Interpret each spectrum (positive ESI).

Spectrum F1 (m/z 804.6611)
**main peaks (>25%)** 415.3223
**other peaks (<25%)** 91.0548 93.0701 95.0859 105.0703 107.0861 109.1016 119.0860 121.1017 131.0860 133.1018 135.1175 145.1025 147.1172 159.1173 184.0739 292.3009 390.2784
By mass alone: 135.1175 C10H15+, 121.1017 C9H13+, 107.0861 C8H11+, 105.0703 C8H9+, 95.0859 C7H11+. Eluted at 1313 s.

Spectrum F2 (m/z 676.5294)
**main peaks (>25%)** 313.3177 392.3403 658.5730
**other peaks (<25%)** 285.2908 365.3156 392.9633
Ion formula probably C37H75NO7P+. A better scan would help confirm this. Some main peaks are unassigned, so the spectrum may be mixed. Eluted at 1308 s.

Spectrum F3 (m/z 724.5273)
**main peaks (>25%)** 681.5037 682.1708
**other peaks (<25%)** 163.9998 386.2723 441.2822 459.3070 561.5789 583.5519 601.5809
Composition C39H76NNaO7P+; not identified further. A better scan would help confirm this. Eluted at 1313 s.

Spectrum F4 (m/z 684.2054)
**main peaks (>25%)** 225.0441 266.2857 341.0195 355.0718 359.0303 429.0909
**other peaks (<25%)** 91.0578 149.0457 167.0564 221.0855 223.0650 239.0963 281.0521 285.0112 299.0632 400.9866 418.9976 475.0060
Reads as siloxane background ion. Eluted at 1314 s.

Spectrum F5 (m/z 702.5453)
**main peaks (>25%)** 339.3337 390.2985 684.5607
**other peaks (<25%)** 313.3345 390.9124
Ion formula probably C39H77NO7P+. A better scan would help confirm this. Some main peaks are unassigned, so the spectrum may be mixed. Eluted at 1310 s.

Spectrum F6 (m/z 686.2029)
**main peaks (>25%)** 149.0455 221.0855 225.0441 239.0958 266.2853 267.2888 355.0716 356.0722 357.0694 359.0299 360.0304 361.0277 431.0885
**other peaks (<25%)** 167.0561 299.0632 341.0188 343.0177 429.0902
Reads as siloxane background ion. Eluted at 1316 s.

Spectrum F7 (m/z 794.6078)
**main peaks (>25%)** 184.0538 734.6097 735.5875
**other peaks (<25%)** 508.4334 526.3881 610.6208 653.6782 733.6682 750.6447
Likely the lipid PC O-38:5 (C46H84NO7P, [M+H]+). A better scan would help confirm this. Eluted at 1299 s.
Peaks:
  526.3881 = C26H57NO7P+

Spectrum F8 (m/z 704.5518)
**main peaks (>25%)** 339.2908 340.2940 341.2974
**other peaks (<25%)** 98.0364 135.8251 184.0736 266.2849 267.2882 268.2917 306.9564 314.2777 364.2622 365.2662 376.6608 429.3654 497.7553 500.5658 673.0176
Ion formula probably C39H77NO7P+. The selected precursor is its M+2 isotope peak. Eluted at 1312 s.

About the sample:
Sample origin: Homo sapiens
Instrument: LTQ Orbitrap Velos
Preparation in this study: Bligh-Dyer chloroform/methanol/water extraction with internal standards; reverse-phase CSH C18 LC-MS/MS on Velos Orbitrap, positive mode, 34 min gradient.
Run details: strain: HEK293T; time: 48 h; material: cells
Data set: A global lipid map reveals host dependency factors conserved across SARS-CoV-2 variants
